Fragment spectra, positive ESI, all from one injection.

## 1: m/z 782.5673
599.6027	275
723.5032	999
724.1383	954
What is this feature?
Best ion formula, uncertain: C42H82NNaO8P+. This scan alone may not settle the call. Some main peaks are unassigned, so the spectrum may be mixed. Eluted at 1241 s.

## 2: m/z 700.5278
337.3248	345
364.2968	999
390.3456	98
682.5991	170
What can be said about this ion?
Best ion formula, uncertain: C39H75NO7P+. This scan alone may not settle the call. Eluted at 1241 s.

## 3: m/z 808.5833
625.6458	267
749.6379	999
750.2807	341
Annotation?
Best ion formula, uncertain: C44H84NNaO8P+. This scan alone may not settle the call. Some main peaks are unassigned, so the spectrum may be mixed. Eluted at 1246 s.

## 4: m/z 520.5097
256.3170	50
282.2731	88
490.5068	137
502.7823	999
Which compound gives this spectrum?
Reads as inorganic or metal-containing ion. Confidence 0.80. Eluted at 1256 s.

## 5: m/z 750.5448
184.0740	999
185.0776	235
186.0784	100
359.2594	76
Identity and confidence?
Best ion formula, uncertain: C43H77NO7P+. Likely class: Glycerophospholipids. Confidence 0.82. Eluted at 1259 s.

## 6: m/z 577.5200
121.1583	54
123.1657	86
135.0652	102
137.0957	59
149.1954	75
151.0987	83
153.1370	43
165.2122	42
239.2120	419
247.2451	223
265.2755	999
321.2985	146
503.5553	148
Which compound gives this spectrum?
Best ion formula, uncertain: C37H69O4+. This scan alone may not settle the call. Some main peaks are unassigned, so the spectrum may be mixed. Eluted at 1260 s.

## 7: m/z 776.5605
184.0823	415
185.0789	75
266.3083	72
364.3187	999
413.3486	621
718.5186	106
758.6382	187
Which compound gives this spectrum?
Best ion formula, uncertain: C45H79NO7P+. Eluted at 1261 s.

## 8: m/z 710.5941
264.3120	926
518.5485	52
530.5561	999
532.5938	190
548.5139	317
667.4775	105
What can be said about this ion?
Best ion formula, uncertain: C42H80NO7+. This scan alone may not settle the call. Some main peaks are unassigned, so the spectrum may be mixed. Eluted at 1272 s.

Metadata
Species: Homo sapiens
MS platform: LTQ Orbitrap Velos
Run details: strain: HEK293T; time: 48 h; material: cells; treatment: viral protein ORF3a plasmid
Dataset: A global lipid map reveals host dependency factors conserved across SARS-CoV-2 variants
